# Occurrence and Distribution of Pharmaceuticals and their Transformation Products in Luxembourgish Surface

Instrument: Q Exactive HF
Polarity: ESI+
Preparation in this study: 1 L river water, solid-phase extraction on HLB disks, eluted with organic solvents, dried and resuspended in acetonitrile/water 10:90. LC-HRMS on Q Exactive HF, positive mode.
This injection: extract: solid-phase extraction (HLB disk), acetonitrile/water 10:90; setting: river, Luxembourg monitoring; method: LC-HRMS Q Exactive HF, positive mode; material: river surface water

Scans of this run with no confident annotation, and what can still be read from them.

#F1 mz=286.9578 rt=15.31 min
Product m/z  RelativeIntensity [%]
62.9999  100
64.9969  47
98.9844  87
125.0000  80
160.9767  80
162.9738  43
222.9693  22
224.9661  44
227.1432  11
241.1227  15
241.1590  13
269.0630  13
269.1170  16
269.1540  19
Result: Tentative composition C6H13Cl3O4P+. The selected precursor is its M+2 isotope peak. Estimated probability 0.60.

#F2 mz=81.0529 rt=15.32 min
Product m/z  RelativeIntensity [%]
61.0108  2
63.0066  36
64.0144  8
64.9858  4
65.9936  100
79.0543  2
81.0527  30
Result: Tentative composition C5H6N+. The selected precursor is its M+1 isotope peak.

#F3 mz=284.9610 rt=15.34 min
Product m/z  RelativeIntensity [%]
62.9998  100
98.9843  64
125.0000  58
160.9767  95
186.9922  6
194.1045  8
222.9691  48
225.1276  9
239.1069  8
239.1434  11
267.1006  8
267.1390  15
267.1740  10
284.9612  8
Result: [M+H]+ of C6H12Cl3O4P, probably Tris(2-chloroethyl) phosphate, O=P(OCCCl)(OCCCl)OCCCl. Estimated probability 0.70.
Possible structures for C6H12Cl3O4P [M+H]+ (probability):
0.70 Tris(2-chloroethyl) phosphate, O=P(OCCCl)(OCCCl)OCCCl
0.30 something else

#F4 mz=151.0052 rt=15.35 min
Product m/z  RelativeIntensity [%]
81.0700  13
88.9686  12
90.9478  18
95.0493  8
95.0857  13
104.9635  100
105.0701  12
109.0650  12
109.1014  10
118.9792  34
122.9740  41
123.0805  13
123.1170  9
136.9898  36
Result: Likely inorganic or metal-containing ion. Estimated probability 0.80.

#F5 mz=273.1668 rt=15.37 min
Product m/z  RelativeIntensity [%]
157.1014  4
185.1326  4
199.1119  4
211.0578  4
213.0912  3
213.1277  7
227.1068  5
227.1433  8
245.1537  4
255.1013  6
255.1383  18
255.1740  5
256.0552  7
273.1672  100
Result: Tentative composition C12H26NaO5+. Possibly formed in the source.

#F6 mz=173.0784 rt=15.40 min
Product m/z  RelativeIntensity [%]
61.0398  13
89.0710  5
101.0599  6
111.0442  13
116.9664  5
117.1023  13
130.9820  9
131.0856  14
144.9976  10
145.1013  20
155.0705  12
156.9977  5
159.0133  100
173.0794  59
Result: Tentative composition C6H14NaO4+. Another ion of the same compound would help confirm this.

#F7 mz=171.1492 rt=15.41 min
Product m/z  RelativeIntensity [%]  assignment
55.0545  1
72.0445  26  C3H6NO+
83.0856  6  C6H11+
89.0710  54  C3H9N2O+
128.0621  2
129.0699  2
143.0856  8
153.0911  1
156.0937  4
157.0179  7
171.1493  100  C9H19N2O+ precursor
Result: Tentatively 3-Cyclohexyl-1,1-dimethylurea, CN(C)C(=O)NC1CCCCC1 or a related isomer (C9H18N2O, [M+H]+). Estimated probability 0.50.
Possible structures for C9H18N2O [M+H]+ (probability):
0.31 3-Cyclohexyl-1,1-dimethylurea, CN(C)C(=O)NC1CCCCC1
0.69 something else

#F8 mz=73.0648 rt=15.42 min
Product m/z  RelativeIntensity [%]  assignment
53.0025  2
53.0389  3
55.0545  100  C4H7+
58.0416  3
73.0649  60  C4H9O+ precursor
Result: C4H9O+; most likely C4H8O as [M+H]+. No structure assigned. Likely class: Organooxygen compounds. Estimated probability 0.95.
Possible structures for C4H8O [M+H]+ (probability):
0.29 Butanone, CCC(C)=O
0.11 2-methylpropanal, CC(C)C=O
0.60 something else

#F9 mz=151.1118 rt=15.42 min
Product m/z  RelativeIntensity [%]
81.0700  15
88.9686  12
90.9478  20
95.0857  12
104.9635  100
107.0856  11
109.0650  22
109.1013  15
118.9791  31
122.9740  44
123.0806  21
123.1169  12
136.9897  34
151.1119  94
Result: Tentative composition C10H15O+.

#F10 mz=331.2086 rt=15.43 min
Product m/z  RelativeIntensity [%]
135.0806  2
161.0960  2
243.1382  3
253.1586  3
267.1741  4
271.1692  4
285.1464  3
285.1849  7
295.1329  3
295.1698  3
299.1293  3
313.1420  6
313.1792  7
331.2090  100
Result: Tentative composition C15H32NaO6+. Another ion of the same compound would help confirm this.

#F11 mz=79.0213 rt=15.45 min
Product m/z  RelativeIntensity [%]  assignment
61.0108  21  C2H5S+
62.0187  5
62.9901  2
63.9979  63
79.0212  100  C2H7OS+ precursor
Result: Dimethyl sulfoxide, C[S+](C)[O-]; C2H6OS, [M+H]+. No standard was run. Estimated probability 0.90.
Possible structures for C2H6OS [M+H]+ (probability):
0.90 Dimethyl sulfoxide, C[S+](C)[O-]
0.10 something else

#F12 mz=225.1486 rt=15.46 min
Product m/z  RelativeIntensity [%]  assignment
95.0858  25  C7H11+
107.0856  27  C8H11+
121.1015  29  C9H13+
147.1168  27  C11H15+
161.1328  29  C12H17+
165.1276  32  C11H17O+
169.1013  26
179.1435  27  C12H19O+
183.1171  31
197.0966  36
197.1331  30
207.0808  25
207.1383  54  C13H19O2+
225.1485  100  C13H21O3+ precursor
Result: C13H21O3+; most likely C13H20O3 as [M+H]+. No structure assigned. Estimated probability 0.78.

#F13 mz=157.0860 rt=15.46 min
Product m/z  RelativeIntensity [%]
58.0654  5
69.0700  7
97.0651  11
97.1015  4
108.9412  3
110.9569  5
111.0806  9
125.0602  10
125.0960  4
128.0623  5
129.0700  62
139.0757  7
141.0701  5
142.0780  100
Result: Tentative composition C8H13O3+. Another ion of the same compound would help confirm this.

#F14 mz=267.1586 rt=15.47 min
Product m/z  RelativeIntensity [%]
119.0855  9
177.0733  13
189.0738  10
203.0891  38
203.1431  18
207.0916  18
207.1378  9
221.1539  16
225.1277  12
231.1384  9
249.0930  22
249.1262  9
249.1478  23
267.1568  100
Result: Precursor loses H2O to 249.1478, 2 H2O to 231.1384, CH2O2 to 221.1539, CH2O2 + H2O to 203.1431. Small ions: 119.0855 C9H11+.

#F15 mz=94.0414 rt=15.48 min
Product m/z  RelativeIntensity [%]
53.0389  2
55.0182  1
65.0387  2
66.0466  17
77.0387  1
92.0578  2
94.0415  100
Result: Precursor loses CO to 66.0466. Small ions: 65.0387 C5H5+, 53.0389 C4H5+.

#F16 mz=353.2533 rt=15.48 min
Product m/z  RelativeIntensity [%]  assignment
57.0338  5  C3H5O+
59.0494  100  C3H7O+
85.0650  4  C5H9O+
95.0857  7  C7H11+
103.0755  60  C5H11O2+
107.0857  7  C8H11+
121.1014  4  C9H13+
123.0806  5  C8H11O+
133.1014  4  C10H13+
307.1704  5
317.1749  5
335.1270  8
335.1657  9
335.2019  4
Result: Tentatively CC(O)COC(C)COC(C)COC(C)COC(C)COC(C)O or a related isomer (C17H36O7, [M+H]+). Likely class: Organooxygen compounds. Estimated probability 0.51.
Possible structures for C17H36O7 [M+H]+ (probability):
0.08 CC(O)COC(C)COC(C)COC(C)COC(C)COC(C)O
0.08 CC(O)COC(C)COC(C)COC(C)COC(C)COCCO (in silico)
0.05 CC(CO)OCC(C)OCC(C)OCC(C)OCC(C)OCCO (in silico)
0.79 something else

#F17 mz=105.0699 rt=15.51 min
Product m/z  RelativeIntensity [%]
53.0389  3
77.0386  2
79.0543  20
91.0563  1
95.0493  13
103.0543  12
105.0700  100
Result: Composition C8H9+; not identified further.

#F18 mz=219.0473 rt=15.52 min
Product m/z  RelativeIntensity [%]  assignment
53.0389  10  C4H5+
77.0385  6  C6H5+ phenyl
95.0493  52  C6H7O+
105.0448  18
141.0006  100  C6H5O2S+ from *S(=O)(=O)c1ccccc1
145.1013  6
159.0133  9
159.0806  8  C11H11O+
159.1169  14
173.0963  5
173.1326  11
201.0912  5
201.1276  8
219.0476  63  C12H11O2S+ precursor
Result: [M+H]+ of C12H10O2S, probably Diphenylsulfone, O=S(=O)(c1ccccc1)c1ccccc1. Likely class: Benzene and substituted derivatives. Estimated probability 0.78.
Possible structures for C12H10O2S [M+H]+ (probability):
0.78 Diphenylsulfone, O=S(=O)(c1ccccc1)c1ccccc1
0.22 something else

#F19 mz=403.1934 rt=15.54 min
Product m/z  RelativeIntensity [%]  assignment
81.0700  1
95.0856  1
121.1013  1
135.0807  1
161.0960  1
175.1119  1
273.1673  2
287.1469  1
331.1728  75  C14H28NaO7+
345.1884  6  C15H30NaO7+
357.1884  1
385.1632  1
385.2001  2
403.1943  100  C17H32NaO9+ precursor
Result: C17H32NaO9+; most likely C17H32O9 as [M+Na]+. No structure assigned. This scan alone may not settle the call. Estimated probability 0.75.
Possible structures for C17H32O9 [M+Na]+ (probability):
0.15 C=CCOCCOCCOCCOCCOCCOCCOCC(=O)O
0.09 C=COCCOCCOCCOCCOCCOCCOCCC(=O)O
0.03 C=CC(=O)OCCOCCOCCOCCOCCOCCOCCO
0.73 something else

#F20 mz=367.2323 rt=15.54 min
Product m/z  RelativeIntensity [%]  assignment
59.0494  100  C3H7O+
81.0700  4  C6H9+
93.0699  4  C7H9+
95.0856  5  C7H11+
99.0441  5  C5H7O2+
107.0857  6  C8H11+
117.0547  89  C5H9O3+
119.0856  5  C9H11+
123.0806  4  C8H11O+
145.1013  5  C11H13+
149.0960  4  C10H13O+
349.1445  7
349.1811  5
349.1998  6
Result: Tentative composition C17H35O8+. Estimated probability 0.51.

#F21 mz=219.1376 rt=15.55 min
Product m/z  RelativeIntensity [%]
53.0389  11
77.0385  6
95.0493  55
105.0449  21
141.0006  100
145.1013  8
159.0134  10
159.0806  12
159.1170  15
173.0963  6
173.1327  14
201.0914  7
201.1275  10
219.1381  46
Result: Composition C14H19O2+; not identified further.

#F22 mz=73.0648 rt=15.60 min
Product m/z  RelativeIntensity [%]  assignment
53.0024  2
53.0389  4
55.0545  100  C4H7+
58.0416  4
73.0649  56  C4H9O+ precursor
Result: C4H9O+; most likely C4H8O as [M+H]+. No structure assigned. Likely class: Organooxygen compounds. Estimated probability 0.95.
Possible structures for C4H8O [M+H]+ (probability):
0.29 Butanone, CCC(C)=O
0.11 2-methylpropanal, CC(C)C=O
0.60 something else

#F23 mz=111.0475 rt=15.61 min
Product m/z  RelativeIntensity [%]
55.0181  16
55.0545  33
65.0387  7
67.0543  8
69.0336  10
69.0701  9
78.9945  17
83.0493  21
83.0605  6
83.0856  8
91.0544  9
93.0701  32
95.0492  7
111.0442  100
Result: Unknown.

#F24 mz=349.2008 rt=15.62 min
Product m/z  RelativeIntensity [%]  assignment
107.0857  12  C8H11+
109.1015  11  C8H13+
121.1013  12  C9H13+
123.0806  11  C8H11O+
135.0805  11  C9H11O+
183.0919  14
199.0866  17
264.0568  12
265.0641  33
285.1856  21  C19H25O2+
313.1799  18  C20H25O3+
331.1537  19
331.1897  34  C20H27O4+
349.2015  100  C20H29O5+ precursor
Result: C20H29O5+; most likely C20H28O5 as [M+H]+. No structure assigned. Estimated probability 0.84.

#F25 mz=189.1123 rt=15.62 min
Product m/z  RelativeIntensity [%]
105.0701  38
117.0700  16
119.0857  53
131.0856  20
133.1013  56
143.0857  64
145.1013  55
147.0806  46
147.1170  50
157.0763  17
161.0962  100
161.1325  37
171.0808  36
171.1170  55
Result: Small ions: 157.0763 C10H9N2+.

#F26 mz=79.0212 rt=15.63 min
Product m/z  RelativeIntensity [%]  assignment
61.0108  22  C2H5S+
62.0186  5
62.9901  3
63.9979  65
79.0212  100  C2H7OS+ precursor
Result: Dimethyl sulfoxide, C[S+](C)[O-]; C2H6OS, [M+H]+. No standard was run. Estimated probability 0.90.
Possible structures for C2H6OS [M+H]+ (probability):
0.90 Dimethyl sulfoxide, C[S+](C)[O-]
0.10 something else

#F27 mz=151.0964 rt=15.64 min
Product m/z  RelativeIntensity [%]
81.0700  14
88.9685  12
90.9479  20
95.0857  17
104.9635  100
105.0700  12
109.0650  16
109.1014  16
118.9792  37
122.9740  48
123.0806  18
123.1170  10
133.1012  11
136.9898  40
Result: C6H15O4+; most likely C6H14O4 as [M+H]+. No structure assigned. Much of the strong signal is not assigned to this ion.

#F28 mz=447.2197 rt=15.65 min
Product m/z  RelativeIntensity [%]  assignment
107.0858  1
137.0960  1
149.0964  1
173.1328  1
207.0921  2
208.0956  2
209.0990  1
317.1564  1
331.1723  1
375.1992  27  C16H32NaO8+
389.2151  18  C17H34NaO8+
401.2155  1  C18H34NaO8+
429.2255  1
447.2207  100  C19H36NaO10+ precursor
Result: C19H36NaO10+; most likely C19H36O10 as [M+Na]+. No structure assigned. Likely class: Carboxylic acids and derivatives. This scan alone may not settle the call. Estimated probability 0.83.
Possible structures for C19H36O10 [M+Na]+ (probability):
0.23 C=COCCOCCOCCOCCOCCOCCOCCOCCC(=O)O
0.77 something else

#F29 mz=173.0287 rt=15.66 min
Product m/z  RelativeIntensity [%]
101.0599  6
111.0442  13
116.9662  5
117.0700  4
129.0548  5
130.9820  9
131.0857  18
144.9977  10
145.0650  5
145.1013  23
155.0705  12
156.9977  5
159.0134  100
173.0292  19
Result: Precursor loses C2H4 to 144.9977. Small ions: 111.0442 C6H7O2+, 101.0599 C5H9O2+.
